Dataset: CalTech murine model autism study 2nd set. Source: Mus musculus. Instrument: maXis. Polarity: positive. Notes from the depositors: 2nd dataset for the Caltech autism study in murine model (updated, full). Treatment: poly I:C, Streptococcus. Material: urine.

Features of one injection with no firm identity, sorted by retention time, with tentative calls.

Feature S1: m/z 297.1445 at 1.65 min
strong (>30%): 297.144 [precursor]
medium (5-30%): 126.054 [C6H8NO2+] 255.135 [C12H19N2O4+]
weak (<5%): 87.081 [C5H11O+] 192.105 193.105 194.117 [C11H16NO2+] 206.052 210.114 [C11H16NO3+] 210.135 211.062 [C10H11O5+] 254.036 273.056 285.892
-> Tentative composition C14H21N2O5+.
Possible structures for C14H20N2O5 [M+H]+ (probability): CC(=O)NC(CCCCn1cc(O)c(=O)cc1C)C(=O)O (in silico) 0.11 | not listed 0.89

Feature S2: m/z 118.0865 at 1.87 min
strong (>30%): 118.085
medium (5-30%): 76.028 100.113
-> Tentative composition C5H12NO2+. A better scan would help confirm this.

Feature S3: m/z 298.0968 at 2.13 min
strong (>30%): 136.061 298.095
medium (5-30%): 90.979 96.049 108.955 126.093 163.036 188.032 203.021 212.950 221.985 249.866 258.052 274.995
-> The ion is C11H16N5O3S+. A better scan would help confirm this.

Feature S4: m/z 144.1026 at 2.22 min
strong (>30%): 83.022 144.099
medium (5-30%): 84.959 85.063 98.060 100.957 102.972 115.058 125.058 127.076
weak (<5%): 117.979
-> Precursor loses NH3 to 127.076, C2H6O to 98.060.

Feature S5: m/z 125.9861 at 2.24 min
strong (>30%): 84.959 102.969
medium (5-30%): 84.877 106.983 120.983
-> Probably not a sample metabolite as such: calcium adduct ion, CaC3H4NO2+.

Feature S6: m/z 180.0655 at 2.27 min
strong (>30%): 105.034 [C7H5O+ benzoyl]
medium (5-30%): 98.061 [C5H8NO+] 102.967 103.074 106.038 109.967 119.049 [C8H7O+] 136.033 142.926 150.014 157.970 162.055 [C9H8NO2+] 163.943 180.067 [precursor]
-> Likely Hippuric acid, O=C(O)CNC(=O)c1ccccc1 (C9H9NO3, [M+H]+). Class: Benzene and substituted derivatives. A better scan would help confirm this.
Possible structures for C9H9NO3 [M+H]+ (probability): Hippuric acid, O=C(O)CNC(=O)c1ccccc1 0.83 | not listed 0.17

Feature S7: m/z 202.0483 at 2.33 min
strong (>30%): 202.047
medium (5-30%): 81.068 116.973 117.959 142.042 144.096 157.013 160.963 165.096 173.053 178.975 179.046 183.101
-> The ion is C9H9NNaO3+. This ion alone may not settle the call.

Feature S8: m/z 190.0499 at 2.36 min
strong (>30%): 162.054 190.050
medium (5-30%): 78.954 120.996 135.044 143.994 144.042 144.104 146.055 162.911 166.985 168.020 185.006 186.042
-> The ion is C10H8NO3+.
